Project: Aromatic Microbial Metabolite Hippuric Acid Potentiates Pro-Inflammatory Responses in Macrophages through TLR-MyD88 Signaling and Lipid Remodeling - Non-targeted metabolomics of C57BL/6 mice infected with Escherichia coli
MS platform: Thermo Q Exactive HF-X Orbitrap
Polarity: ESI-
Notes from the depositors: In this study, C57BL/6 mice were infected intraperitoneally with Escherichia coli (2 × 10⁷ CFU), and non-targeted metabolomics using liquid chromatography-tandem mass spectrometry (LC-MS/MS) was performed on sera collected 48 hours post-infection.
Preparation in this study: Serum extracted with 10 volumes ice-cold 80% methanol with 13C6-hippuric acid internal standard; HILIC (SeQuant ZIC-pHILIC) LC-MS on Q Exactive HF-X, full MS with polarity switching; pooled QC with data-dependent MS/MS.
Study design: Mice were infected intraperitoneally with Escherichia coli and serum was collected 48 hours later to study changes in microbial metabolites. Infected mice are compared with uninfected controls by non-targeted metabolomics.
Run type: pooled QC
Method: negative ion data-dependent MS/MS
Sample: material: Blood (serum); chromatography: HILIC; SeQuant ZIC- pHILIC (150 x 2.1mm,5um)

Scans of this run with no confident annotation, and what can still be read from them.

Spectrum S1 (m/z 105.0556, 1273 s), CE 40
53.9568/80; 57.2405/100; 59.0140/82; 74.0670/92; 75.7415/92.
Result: Ion formula probably C4H9O3-. Some main peaks are unassigned, so the spectrum may be mixed.

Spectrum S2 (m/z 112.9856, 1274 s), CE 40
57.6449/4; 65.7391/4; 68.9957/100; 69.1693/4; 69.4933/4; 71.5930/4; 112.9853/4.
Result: [M-H]- of C2HF3O2, probably Trifluoroacetic acid, O=C(O)C(F)(F)F. Likely class: Carboxylic acids and derivatives. This scan alone may not settle the call.
Assigned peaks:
  112.9853 precursor
  68.9957 CF3- loss of CO2
Structure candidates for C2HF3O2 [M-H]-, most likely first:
  Trifluoroacetic acid, O=C(O)C(F)(F)F 72%
  not listed 28%

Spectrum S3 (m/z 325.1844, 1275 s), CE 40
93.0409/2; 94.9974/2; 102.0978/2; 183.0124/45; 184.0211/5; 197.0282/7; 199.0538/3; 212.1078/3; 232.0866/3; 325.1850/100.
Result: Likely formula C18H30O3S ([M-H]-, ion C18H29O3S-). Likely class: Benzene and substituted derivatives. This scan alone may not settle the call.
Assigned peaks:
  325.1850 precursor
  197.0282 C9H9O3S-
  183.0124 C8H7O3S-
Structure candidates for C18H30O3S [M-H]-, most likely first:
  4-dodecan-3-ylbenzenesulfonic acid, CCCCCCCCCC(CC)c1ccc(S(=O)(=O)O)cc1 16%
  4-dodecan-6-ylbenzenesulfonic acid, CCCCCCC(CCCCC)c1ccc(S(=O)(=O)O)cc1 11%
  4-dodecan-2-ylbenzenesulfonic acid, CCCCCCCCCCC(C)c1ccc(S(=O)(=O)O)cc1 6%
  Dodecylbenzenesulfonic acid, CCCCCCCCCCCCc1ccc(S(=O)(=O)O)cc1 5%
  not listed 62%

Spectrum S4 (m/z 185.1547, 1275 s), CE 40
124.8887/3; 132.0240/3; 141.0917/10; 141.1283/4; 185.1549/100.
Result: Likely formula C11H22O2 ([M-H]-, ion C11H21O2-).
Assigned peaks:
  185.1549 precursor
  141.1283 C9H17O- loss of C2H4O
  141.0917 C8H13O2- loss of C3H8

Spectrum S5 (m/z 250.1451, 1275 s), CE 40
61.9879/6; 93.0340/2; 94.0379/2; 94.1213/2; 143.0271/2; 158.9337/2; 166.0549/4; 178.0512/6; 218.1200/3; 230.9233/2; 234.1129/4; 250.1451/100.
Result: Ion formula probably C14H20NO3-. This scan alone may not settle the call.
Assigned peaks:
  250.1451 precursor
  234.1129 C13H16NO3- loss of CH4
  178.0512 C9H8NO3- loss of C5H12
  93.0340 C6H5O-

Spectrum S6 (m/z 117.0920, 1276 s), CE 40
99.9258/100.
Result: Ion formula probably C6H13O2-. This scan alone may not settle the call. The spectrum may be mixed.

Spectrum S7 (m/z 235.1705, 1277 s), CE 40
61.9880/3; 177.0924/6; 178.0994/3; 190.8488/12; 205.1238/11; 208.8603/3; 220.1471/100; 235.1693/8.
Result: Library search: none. Tentative formulas, best first: C15H23O2- (43% of fragment height). The first would be C15H24O2 as [M-H]-. Assuming C15H23O2-: main product ions: 205.1238 C13H17O2-, 177.0924 C11H13O2-.

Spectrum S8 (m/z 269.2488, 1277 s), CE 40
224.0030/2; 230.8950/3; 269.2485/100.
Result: Ion formula probably C17H33O2-. This scan alone may not settle the call.

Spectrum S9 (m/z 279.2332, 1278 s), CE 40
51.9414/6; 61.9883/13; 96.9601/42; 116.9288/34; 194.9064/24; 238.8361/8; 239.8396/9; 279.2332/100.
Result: Ion formula probably C18H31O2-.

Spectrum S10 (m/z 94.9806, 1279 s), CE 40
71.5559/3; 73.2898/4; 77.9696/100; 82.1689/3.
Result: Reads as inorganic or metal-containing ion. This scan alone may not settle the call.

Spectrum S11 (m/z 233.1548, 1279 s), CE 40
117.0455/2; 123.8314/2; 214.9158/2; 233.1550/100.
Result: Ion formula probably C15H21O2-.

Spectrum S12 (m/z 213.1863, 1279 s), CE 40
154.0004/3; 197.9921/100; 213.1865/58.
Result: Ion formula probably C13H25O2-. The spectrum may be mixed.

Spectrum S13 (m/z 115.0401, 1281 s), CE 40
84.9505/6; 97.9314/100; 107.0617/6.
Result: Ion formula C5H7O3-; adduct and structure open. The spectrum may be mixed.

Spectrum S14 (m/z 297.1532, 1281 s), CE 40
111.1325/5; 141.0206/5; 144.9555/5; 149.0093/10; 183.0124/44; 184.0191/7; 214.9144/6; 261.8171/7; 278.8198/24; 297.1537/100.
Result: Ion formula C16H25O3S-; adduct and structure open. This scan alone may not settle the call. The spectrum may be mixed.

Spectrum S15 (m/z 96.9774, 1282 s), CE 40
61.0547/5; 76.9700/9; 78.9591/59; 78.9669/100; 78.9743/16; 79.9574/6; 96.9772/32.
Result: Reads as inorganic or metal-containing ion. The spectrum may be mixed.

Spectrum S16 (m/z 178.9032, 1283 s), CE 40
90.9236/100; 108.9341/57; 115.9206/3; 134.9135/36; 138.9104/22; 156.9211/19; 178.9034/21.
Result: Reads as inorganic or metal-containing ion.

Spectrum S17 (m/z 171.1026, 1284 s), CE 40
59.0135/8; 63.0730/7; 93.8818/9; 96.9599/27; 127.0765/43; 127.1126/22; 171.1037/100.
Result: Ion formula probably C9H15O3-. The spectrum may be mixed.
Assigned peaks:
  171.1037 precursor
  127.1126 C8H15O- loss of CO2
  127.0765 C7H11O2- loss of C2H4O
  59.0135 C2H3O2-

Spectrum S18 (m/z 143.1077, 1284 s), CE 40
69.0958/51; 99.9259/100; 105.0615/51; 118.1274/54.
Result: Ion formula probably C8H15O2-. Some main peaks are unassigned, so the spectrum may be mixed.

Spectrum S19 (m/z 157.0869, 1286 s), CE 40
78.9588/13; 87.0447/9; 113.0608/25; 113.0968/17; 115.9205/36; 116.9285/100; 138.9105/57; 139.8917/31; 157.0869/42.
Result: Likely formula C8H14O3 ([M-H]-, ion C8H13O3-). The spectrum may be mixed.

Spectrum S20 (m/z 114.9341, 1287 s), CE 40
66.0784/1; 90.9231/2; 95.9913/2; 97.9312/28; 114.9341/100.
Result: Reads as inorganic or metal-containing ion. The spectrum may be mixed.

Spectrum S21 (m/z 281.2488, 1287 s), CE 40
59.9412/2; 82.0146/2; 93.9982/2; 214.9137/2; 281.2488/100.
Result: Ion formula C18H33O2-; adduct and structure open.

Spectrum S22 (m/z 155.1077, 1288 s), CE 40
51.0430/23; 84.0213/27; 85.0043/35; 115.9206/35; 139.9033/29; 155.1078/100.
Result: Ion formula probably C9H15O2-. The spectrum may be mixed.

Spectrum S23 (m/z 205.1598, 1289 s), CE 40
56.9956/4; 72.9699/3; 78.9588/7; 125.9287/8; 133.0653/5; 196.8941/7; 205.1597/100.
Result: Ion formula probably C14H21O-. The call may need more than this one scan.

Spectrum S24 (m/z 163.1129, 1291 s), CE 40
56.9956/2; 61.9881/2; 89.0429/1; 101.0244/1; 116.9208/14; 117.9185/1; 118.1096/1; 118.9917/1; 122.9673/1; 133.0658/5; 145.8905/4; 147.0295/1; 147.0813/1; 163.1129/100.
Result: Ion formula C11H15O-; adduct and structure open.

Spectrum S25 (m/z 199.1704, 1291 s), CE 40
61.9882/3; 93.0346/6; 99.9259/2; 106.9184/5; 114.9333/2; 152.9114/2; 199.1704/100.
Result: Ion formula probably C12H23O2-.

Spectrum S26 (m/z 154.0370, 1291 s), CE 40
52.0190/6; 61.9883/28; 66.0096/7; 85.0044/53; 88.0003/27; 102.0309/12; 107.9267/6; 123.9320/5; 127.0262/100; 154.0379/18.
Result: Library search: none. No confident formula. Losses from the precursor: HCN to 127.0262. The spectrum may be mixed.

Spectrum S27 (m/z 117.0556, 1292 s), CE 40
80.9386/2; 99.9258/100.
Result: Ion formula probably C5H9O3-. This scan alone may not settle the call. The spectrum may be mixed.

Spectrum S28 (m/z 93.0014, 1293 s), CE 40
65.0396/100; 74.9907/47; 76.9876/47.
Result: Ion formula probably C2H5O2S-. Another ion of the same compound would help confirm this. The spectrum may be mixed.

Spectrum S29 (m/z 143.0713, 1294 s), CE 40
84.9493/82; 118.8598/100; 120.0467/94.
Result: Ion formula probably C7H11O3-. The spectrum may be mixed.
